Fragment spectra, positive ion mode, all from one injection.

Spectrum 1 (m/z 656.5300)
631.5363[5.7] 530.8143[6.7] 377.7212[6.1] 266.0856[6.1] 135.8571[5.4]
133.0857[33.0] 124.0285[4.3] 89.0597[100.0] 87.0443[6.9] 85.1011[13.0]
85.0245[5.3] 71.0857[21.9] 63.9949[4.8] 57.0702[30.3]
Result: [M+NH4]+ of C34H70O10; a weak lead is CCCCCCCCCCCCCCCCOCCOCCOCCOCCOCCOCCOCCOCCOCCO or something close to it. Class: Organooxygen compounds. Eluted at 512 s.
Peak assignments: 87.0443: C4H7O2+; 85.1011: C6H13+; 71.0857: C5H11+; 57.0702: C4H9+
Possible structures for C34H70O10 [M+NH4]+ (probability): CCCCCCCCCCCCCCCCOCCOCCOCCOCCOCCOCCOCCOCCOCCO: 69%; something else: 31%

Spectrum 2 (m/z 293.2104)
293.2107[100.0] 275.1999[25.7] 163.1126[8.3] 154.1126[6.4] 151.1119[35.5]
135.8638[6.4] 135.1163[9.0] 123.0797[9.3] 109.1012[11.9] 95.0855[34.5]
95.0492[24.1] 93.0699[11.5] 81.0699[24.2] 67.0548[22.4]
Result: Ion formula C18H29O3+; adduct and structure open. Class: Fatty Acyls. A better scan would help confirm this. Eluted at 350 s.
Peak assignments: 293.2107: precursor; 275.1999: C18H27O2+ (H2O lost); 163.1126: C11H15O+; 151.1119: C10H15O+; 135.1163: C10H15+; 123.0797: C8H11O+; 109.1012: C8H13+; 95.0855: C7H11+; 95.0492: C6H7O+; 93.0699: C7H9+; 81.0699: C6H9+; 67.0548: C5H7+

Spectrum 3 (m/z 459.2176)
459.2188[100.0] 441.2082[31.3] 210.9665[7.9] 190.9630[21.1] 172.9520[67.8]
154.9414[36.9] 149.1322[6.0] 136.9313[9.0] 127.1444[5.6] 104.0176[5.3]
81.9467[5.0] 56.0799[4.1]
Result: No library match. Formula: undetermined. Losses from the precursor: H2O to 441.2082. Fragments with one fitting formula: 149.1322 C11H17+. Eluted at 393 s.

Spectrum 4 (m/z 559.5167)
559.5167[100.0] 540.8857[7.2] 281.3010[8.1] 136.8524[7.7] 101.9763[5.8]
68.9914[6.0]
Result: Ion formula C34H68N2NaO2+; adduct and structure open. Another ion of the same compound would help confirm this. Eluted at 688 s.

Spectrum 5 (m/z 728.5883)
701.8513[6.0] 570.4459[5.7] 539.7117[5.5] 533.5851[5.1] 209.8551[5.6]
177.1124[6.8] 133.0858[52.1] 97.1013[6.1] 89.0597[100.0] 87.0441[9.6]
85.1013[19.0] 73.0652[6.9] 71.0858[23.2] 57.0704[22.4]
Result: [M+NH4]+ of C38H78O11; a weak lead is CCCCCCCCCCCCCCCCCCOCCOCCOCCOCCOCCOCCOCCOCCOCCOCCO or something close to it. Class: Organooxygen compounds. Eluted at 548 s.
Peak assignments: 97.1013: C7H13+; 87.0441: C4H7O2+; 85.1013: C6H13+; 73.0652: C4H9O+; 71.0858: C5H11+; 57.0704: C4H9+
Possible structures for C38H78O11 [M+NH4]+ (probability): CCCCCCCCCCCCCCCCCCOCCOCCOCCOCCOCCOCCOCCOCCOCCOCCO: 67%; something else: 33%

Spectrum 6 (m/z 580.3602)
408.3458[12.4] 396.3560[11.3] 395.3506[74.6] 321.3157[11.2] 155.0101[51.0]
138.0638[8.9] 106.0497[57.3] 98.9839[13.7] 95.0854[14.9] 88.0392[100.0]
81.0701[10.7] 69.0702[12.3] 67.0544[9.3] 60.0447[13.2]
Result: A weak lead: LPS 22:1, C28H54NO9P, [M+H]+. Eluted at 457 s.
Peak assignments: 408.3458: C25H46NO3+; 395.3506: C25H47O3+; 321.3157: C22H41O+; 155.0101: C3H8O5P+; 106.0497: C3H8NO3+; 98.9839: H4O4P+; 95.0854: C7H11+; 88.0392: C3H6NO2+; 81.0701: C6H9+; 69.0702: C5H9+; 67.0544: C5H7+; 60.0447: C2H6NO+

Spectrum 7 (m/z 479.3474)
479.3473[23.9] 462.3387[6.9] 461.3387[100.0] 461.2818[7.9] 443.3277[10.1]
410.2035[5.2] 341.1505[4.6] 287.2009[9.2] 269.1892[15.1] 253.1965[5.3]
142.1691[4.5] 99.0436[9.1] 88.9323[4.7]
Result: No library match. Ranked ion formulas (unconfirmed): C27H47N2O5+, score 0.93. If right, neutral C27H46N2O5, [M+H]+. Assuming C27H47N2O5+: fragment formulas: 461.3387 C27H45N2O4+, 443.3277 C27H43N2O3+, 287.2009 C19H27O2+, 99.0436 C5H7O2+. Losses from the precursor: H2O to 461.3387, 2 H2O to 443.3277. Eluted at 274 s.

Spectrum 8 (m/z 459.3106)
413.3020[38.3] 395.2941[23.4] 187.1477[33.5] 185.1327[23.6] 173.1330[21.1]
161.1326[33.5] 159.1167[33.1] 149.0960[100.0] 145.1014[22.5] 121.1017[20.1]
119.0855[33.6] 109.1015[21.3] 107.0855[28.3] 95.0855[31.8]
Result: C28H43O5+; most likely C28H42O5 as [M+H]+. No structure assigned. Eluted at 278 s.
Peak assignments: 395.2941: C27H39O2+ (CH2O2 + H2O lost); 187.1477: C14H19+; 185.1327: C14H17+; 173.1330: C13H17+; 161.1326: C12H17+; 159.1167: C12H15+; 149.0960: C10H13O+; 145.1014: C11H13+; 121.1017: C9H13+; 119.0855: C9H11+; 109.1015: C8H13+; 107.0855: C8H11+; 95.0855: C7H11+

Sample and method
Organism or sample type: Mus musculus
Mass spectrometer: Q Exactive
Preparation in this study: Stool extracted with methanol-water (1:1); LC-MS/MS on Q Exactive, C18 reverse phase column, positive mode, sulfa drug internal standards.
Sleep: ad libitum
Latitude and longitude as deposited: 42.06 N, 87.67 W
Extract: methanol-water (1:1)
Treatment: MV
Time: surgery
Material: stool
Strain: C57BL/6N
Method: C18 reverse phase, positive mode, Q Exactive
Study: ONR Primary - Stool
Accession: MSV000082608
